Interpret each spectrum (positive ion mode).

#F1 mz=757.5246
79.055(0.58) [C6H7+], 81.071(0.92) [C6H9+], 91.055(0.54) [C7H7+], 93.070(1.00) [C7H9+], 95.086(0.81) [C7H11+], 105.070(0.76) [C8H9+], 107.086(0.92) [C8H11+], 119.086(0.54) [C9H11+], 121.101(0.69), 131.086(0.60), 133.101(0.61), 145.101(0.67), 147.117(0.68) [C11H15+], 173.132(0.51) [C13H17+]
Interpretation: Ion formula probably C45H73O9+. This ion alone may not settle the call. Observed at 560 s.

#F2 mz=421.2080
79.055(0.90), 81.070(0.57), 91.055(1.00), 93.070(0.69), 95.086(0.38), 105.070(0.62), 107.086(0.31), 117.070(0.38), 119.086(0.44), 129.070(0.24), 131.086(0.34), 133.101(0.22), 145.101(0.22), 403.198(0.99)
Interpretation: Losses from the precursor: H2O to 403.198. Formula candidates: C20H29N4O6+, score 0.75. If right, neutral C20H28N4O6, [M+H]+. Assuming C20H29N4O6+: fragments: 403.198 C20H27N4O5+, 129.070 C10H9+, 119.086 C9H11+, 117.070 C9H9+, 107.086 C8H11+, 105.070 C8H9+, 95.086 C7H11+, 93.070 C7H9+, 91.055 C7H7+, 81.070 C6H9+, 79.055 C6H7+. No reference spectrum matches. Observed at 560 s.

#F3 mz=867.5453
95.086(0.12) [C7H11+], 105.070(0.12) [C8H9+], 107.086(0.13) [C8H11+], 109.101(0.12) [C8H13+], 123.081(1.00), 127.076(0.19) [C7H11O2+], 145.101(0.13), 149.096(0.12) [C10H13O+], 151.112(0.20) [C10H15O+], 175.112(0.14) [C12H15O+], 189.127(0.11) [C13H17O+], 191.143(0.29) [C13H19O+], 229.159(0.14) [C16H21O+], 371.258(0.27) [C24H35O3+]
Interpretation: Likely Dianemycin, COC1CCC(OC2CC(C3(C)CCC4(CC(O)C(C)C(C(C)C=C(C)C(=O)C(C)CC(C)C(=O)O)O4)O3)OC3(OC(C4OC(O)(CO)C(C)CC4C)CC3C)C2C)OC1C or a close isomer (C47H78O14, [M+H]+). Observed at 563 s.

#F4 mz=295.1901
81.070(0.48) [C6H9+], 93.070(0.34) [C7H9+], 95.086(0.39) [C7H11+], 107.086(0.31) [C8H11+ (loss of C9H16O4)], 109.102(0.28) [C8H13+ (loss of C9H14O4)], 119.086(0.23) [C9H11+ (loss of C8H16O4)], 121.101(0.26), 123.081(0.24), 133.101(0.25), 149.132(0.25) [C11H17+ (loss of C6H10O4)], 193.159(0.22) [C13H21O+ (loss of C4H6O3)], 277.180(0.34) [C17H25O3+ (loss of H2O)], 277.216(0.42), 295.190(1.00) [C17H27O4+ precursor]
Interpretation: Ion formula probably C17H27O4+. Observed at 563 s.

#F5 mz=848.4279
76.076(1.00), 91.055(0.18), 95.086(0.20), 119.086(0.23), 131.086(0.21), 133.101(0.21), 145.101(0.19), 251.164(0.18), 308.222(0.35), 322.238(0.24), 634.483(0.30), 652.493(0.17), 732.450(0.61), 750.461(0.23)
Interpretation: Fragments with one fitting formula: 119.086 C9H11+, 95.086 C7H11+, 91.055 C7H7+. Commonly read as 91.055 (benzyl or tropylium), though other structures fit. No confident formula. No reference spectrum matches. Observed at 567 s.

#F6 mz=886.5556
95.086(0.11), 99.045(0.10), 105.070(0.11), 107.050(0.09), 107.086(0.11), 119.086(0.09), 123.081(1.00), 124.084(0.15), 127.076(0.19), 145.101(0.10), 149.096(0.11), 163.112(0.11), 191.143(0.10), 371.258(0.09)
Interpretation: Fragments with one fitting formula: 163.112 C11H15O+, 149.096 C10H13O+, 127.076 C7H11O2+, 119.086 C9H11+, 107.086 C8H11+, 107.050 C7H7O+, 105.070 C8H9+, 99.045 C5H7O2+, 95.086 C7H11+. No confident formula. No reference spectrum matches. Observed at 569 s.

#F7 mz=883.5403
95.086(0.11) [C7H11+], 99.045(0.13) [C5H7O2+], 105.070(0.16) [C8H9+], 107.050(0.11) [C7H7O+], 107.086(0.13) [C8H11+], 119.086(0.10) [C9H11+], 121.065(0.11) [C8H9O+], 123.081(1.00), 127.075(0.21) [C7H11O2+], 137.096(0.10) [C9H13O+], 145.101(0.15), 147.117(0.11) [C11H15+], 149.096(0.15) [C10H13O+], 163.112(0.14) [C11H15O+]
Interpretation: Ion formula probably C47H79O15+. Observed at 569 s.

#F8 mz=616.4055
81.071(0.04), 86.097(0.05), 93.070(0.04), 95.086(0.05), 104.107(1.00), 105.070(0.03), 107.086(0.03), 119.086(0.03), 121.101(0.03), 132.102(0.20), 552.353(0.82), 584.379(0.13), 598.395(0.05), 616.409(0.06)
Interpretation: Losses from the precursor: CH4O to 584.379. Formula candidates: C32H58NO10+, score 0.87. If right, neutral C32H57NO10, [M+H]+. Assuming C32H58NO10+: main product ions: 598.395 C32H56NO9+, 584.379 C31H54NO9+, 552.353 C30H50NO8+, 132.102 C6H14NO2+, 104.107 C5H14NO+, 95.086 C7H11+, 86.097 C5H12N+. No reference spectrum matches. Observed at 570 s.

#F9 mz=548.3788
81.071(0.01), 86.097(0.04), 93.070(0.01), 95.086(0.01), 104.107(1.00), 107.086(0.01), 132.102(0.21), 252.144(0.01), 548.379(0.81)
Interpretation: Formula candidates: C28H54NO9+, score 0.86. Assuming C28H54NO9+: fragments: 132.102 C6H14NO2+, 104.107 C5H14NO+. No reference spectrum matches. Observed at 572 s.

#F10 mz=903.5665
95.086(0.11) [C7H11+], 99.045(0.10) [C5H7O2+], 105.070(0.10) [C8H9+], 107.049(0.09) [C7H7O+], 107.086(0.12) [C8H11+], 119.086(0.09) [C9H11+], 121.101(0.10), 123.081(1.00), 127.076(0.17) [C7H11O2+], 163.112(0.11) [C11H15O+], 173.132(0.09) [C13H17+], 219.138(0.09) [C14H19O2+], 247.169(0.09) [C16H23O2+], 291.195(0.13) [C18H27O3+]
Interpretation: Ion formula probably C47H83O16+. This ion alone may not settle the call. Observed at 574 s.

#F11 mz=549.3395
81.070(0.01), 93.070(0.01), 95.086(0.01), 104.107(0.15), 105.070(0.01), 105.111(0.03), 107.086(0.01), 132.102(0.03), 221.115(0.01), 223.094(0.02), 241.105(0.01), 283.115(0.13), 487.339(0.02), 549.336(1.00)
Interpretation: Fragments with one fitting formula: 132.102 C6H14NO2+, 107.086 C8H11+, 105.070 C8H9+, 104.107 C5H14NO+, 95.086 C7H11+, 93.070 C7H9+, 81.070 C6H9+. Commonly read as 104.107 (choline), though other structures fit. No confident formula. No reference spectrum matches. Observed at 574 s.

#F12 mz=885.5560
95.086(0.09) [C7H11+], 99.044(0.11) [C5H7O2+], 105.070(0.10) [C8H9+], 107.049(0.09) [C7H7O+], 107.086(0.10) [C8H11+], 121.101(0.10), 123.081(1.00), 127.076(0.17) [C7H11O2+], 145.101(0.09), 163.112(0.11) [C11H15O+], 173.133(0.09) [C13H17+], 219.138(0.09) [C14H19O2+], 247.169(0.09) [C16H23O2+], 291.195(0.09) [C18H27O3+]
Interpretation: Ion formula probably C47H81O15+. Observed at 575 s.

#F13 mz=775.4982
79.055(0.68) [C6H7+], 81.070(0.95) [C6H9+], 91.055(0.59) [C7H7+], 93.070(1.00) [C7H9+], 95.050(0.94) [C6H7O+], 95.086(0.90) [C7H11+], 105.070(0.78) [C8H9+], 107.086(0.85) [C8H11+], 113.060(0.68) [C6H9O2+], 119.086(0.77) [C9H11+], 121.101(0.77), 133.101(0.55), 135.117(0.53) [C10H15+], 145.101(0.53)
Interpretation: Ion formula probably C44H71O11+. Observed at 576 s.

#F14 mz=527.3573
91.055(0.15) [C7H7+], 93.070(0.18) [C7H9+], 95.086(0.30) [C7H11+], 105.070(0.20) [C8H9+], 119.086(0.43) [C9H11+], 123.081(0.50), 133.101(0.20), 137.096(0.29) [C9H13O+], 141.091(0.60) [C8H13O2+], 147.080(0.24) [C10H11O+], 165.091(0.46) [C10H13O2+], 183.102(0.74) [C10H15O3+], 201.112(1.00) [C10H17O4+], 225.112(0.21) [C12H17O4+]
Interpretation: Ion formula probably C29H51O8+. Observed at 576 s.

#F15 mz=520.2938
81.070(0.26) [C6H9+], 93.070(0.12) [C7H9+], 95.086(0.28) [C7H11+], 107.086(0.14) [C8H11+], 109.102(0.26) [C8H13+], 119.086(0.10) [C9H11+], 121.101(0.14), 123.117(0.22) [C9H15+], 133.101(0.10), 135.117(0.10) [C10H15+], 145.101(0.10), 404.316(0.11), 422.326(1.00) [C25H44NO4+ (loss of H2O4S)], 440.337(0.61) [C25H46NO5+ (loss of SO3)]
Interpretation: Ion formula probably C25H46NO8S+. Observed at 579 s.

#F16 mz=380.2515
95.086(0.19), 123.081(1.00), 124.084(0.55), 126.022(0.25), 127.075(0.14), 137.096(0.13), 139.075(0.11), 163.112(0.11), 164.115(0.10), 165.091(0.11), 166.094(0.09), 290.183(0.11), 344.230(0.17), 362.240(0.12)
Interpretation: Fragments with one fitting formula: 163.112 C11H15O+, 137.096 C9H13O+, 127.075 C7H11O2+, 95.086 C7H11+. No confident formula. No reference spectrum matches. Observed at 584 s.

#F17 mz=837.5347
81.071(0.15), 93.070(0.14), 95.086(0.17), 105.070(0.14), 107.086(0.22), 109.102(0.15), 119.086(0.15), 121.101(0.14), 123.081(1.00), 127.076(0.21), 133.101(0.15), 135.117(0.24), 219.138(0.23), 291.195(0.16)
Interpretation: Fragments with one fitting formula: 135.117 C10H15+, 127.076 C7H11O2+, 119.086 C9H11+, 109.102 C8H13+, 107.086 C8H11+, 105.070 C8H9+, 95.086 C7H11+, 93.070 C7H9+. No confident formula. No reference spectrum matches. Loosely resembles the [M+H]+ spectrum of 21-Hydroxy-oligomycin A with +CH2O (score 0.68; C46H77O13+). Observed at 586 s.

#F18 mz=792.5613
79.055(0.59) [C6H7+], 81.070(0.87) [C6H9+], 93.070(1.00) [C7H9+], 95.086(0.85) [C7H11+], 105.070(0.70) [C8H9+], 107.086(0.88) [C8H11+], 119.086(0.61) [C9H11+], 121.101(0.73), 131.086(0.56), 133.101(0.65), 135.117(0.55) [C10H15+], 145.101(0.71), 147.117(0.72) [C11H15+], 173.132(0.67) [C13H17+]
Interpretation: Ion formula probably C45H78NO10+. Observed at 588 s.

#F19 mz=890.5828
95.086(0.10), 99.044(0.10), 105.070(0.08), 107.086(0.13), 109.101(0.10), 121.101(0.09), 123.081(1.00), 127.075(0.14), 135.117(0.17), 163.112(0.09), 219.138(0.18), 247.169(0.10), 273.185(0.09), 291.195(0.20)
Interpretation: Fragments with one fitting formula: 163.112 C11H15O+, 135.117 C10H15+, 127.075 C7H11O2+, 109.101 C8H13+, 107.086 C8H11+, 105.070 C8H9+, 99.044 C5H7O2+, 95.086 C7H11+. No confident formula. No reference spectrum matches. Observed at 589 s.

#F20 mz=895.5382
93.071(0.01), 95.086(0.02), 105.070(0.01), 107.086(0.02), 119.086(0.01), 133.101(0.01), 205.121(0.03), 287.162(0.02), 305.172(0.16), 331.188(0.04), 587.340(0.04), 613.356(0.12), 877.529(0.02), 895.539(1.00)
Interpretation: Losses from the precursor: H2O to 877.529. Fragments with one fitting formula: 119.086 C9H11+, 107.086 C8H11+, 105.070 C8H9+, 95.086 C7H11+, 93.071 C7H9+. No confident formula. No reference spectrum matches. Observed at 590 s.

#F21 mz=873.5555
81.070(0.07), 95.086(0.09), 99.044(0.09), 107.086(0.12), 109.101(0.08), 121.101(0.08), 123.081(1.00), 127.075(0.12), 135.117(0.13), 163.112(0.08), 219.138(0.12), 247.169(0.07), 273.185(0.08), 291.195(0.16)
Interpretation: Fragments with one fitting formula: 163.112 C11H15O+, 135.117 C10H15+, 127.075 C7H11O2+, 109.101 C8H13+, 107.086 C8H11+, 99.044 C5H7O2+, 95.086 C7H11+, 81.070 C6H9+. No confident formula. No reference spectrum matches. Observed at 590 s.

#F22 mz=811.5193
95.086(0.13) [C7H11+], 99.044(0.12) [C5H7O2+], 105.070(0.10) [C8H9+], 107.086(0.16) [C8H11+], 109.101(0.11) [C8H13+], 121.101(0.11), 123.081(1.00), 127.075(0.16) [C7H11O2+], 135.117(0.20) [C10H15+], 163.112(0.11) [C11H15O+], 219.138(0.21) [C14H19O2+], 247.169(0.09) [C16H23O2+], 273.185(0.09) [C18H25O2+], 291.195(0.15) [C18H27O3+]
Interpretation: Ion formula probably C44H75O13+. This ion alone may not settle the call. Observed at 593 s.

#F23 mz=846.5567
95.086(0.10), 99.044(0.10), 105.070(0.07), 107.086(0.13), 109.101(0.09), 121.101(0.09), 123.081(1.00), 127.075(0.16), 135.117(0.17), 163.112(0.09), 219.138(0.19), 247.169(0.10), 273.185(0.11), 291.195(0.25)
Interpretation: Fragments with one fitting formula: 163.112 C11H15O+, 135.117 C10H15+, 127.075 C7H11O2+, 109.101 C8H13+, 107.086 C8H11+, 105.070 C8H9+, 99.044 C5H7O2+, 95.086 C7H11+. No confident formula. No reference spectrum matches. Observed at 594 s.

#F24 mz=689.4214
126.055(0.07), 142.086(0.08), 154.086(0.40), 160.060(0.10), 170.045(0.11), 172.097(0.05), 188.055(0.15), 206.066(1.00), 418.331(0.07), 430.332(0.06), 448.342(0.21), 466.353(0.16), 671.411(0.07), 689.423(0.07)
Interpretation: Fragments with one fitting formula: 172.097 C8H14NO3+, 160.060 C6H10NO4+, 154.086 C8H12NO2+, 142.086 C7H12NO2+, 126.055 C6H8NO2+. No confident formula. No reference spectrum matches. Observed at 596 s.

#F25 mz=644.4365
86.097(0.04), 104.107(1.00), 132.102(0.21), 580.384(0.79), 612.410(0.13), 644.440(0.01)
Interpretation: Losses from the precursor: CH4O to 612.410. Formula candidates: C34H62NO10+, score 0.79. Assuming C34H62NO10+: fragment formulas: 612.410 C33H58NO9+, 580.384 C32H54NO8+. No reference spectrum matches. Observed at 596 s.

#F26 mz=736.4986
81.070(0.44) [C6H9+], 91.055(0.35) [C7H7+], 93.070(0.43) [C7H9+], 109.065(0.64) [C7H9O+], 119.086(0.36) [C9H11+], 121.065(0.96) [C8H9O+], 131.086(0.37), 133.101(0.46), 137.060(1.00) [C8H9O2+], 145.101(0.48), 157.101(0.41) [C12H13+], 159.117(0.46) [C12H15+], 193.122(0.40) [C12H17O2+], 315.195(0.62) [C20H27O3+]
Interpretation: Ion formula probably C41H70NO10+. Observed at 597 s.

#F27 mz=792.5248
79.055(0.58) [C6H7+], 81.070(0.85) [C6H9+], 91.055(0.50) [C7H7+], 93.070(1.00) [C7H9+], 95.050(0.72) [C6H7O+], 95.086(0.73) [C7H11+], 105.070(0.72) [C8H9+], 107.086(0.83) [C8H11+], 119.086(0.65) [C9H11+], 121.101(0.63), 133.101(0.56), 145.101(0.62), 147.117(0.55) [C11H15+], 159.117(0.49) [C12H15+]
Interpretation: Ion formula probably C44H74NO11+. This ion alone may not settle the call. Observed at 597 s.

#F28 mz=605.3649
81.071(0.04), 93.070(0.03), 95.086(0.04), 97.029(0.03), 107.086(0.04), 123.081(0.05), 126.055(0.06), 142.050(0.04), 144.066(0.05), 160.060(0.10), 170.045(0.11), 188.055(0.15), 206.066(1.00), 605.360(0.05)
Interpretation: Fragments with one fitting formula: 170.045 C7H8NO4+, 160.060 C6H10NO4+, 144.066 C6H10NO3+, 126.055 C6H8NO2+. No confident formula. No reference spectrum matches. Observed at 600 s.

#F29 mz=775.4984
79.055(0.66) [C6H7+], 81.070(0.95) [C6H9+], 91.055(0.62) [C7H7+], 93.070(1.00) [C7H9+], 95.050(0.88) [C6H7O+], 95.086(0.92) [C7H11+], 105.070(0.79) [C8H9+], 107.086(0.84) [C8H11+], 119.086(0.67) [C9H11+], 121.101(0.72), 123.081(0.55), 131.086(0.54), 133.101(0.50), 145.101(0.57)
Interpretation: Ion formula probably C44H71O11+. Observed at 601 s.

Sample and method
Source given for the study: environmental samples
MS platform: Q Exactive
Run details: material: seawater dissolved organic matter; method: positive mode; extract: PPL solid-phase extraction; setting: sea foam
Project: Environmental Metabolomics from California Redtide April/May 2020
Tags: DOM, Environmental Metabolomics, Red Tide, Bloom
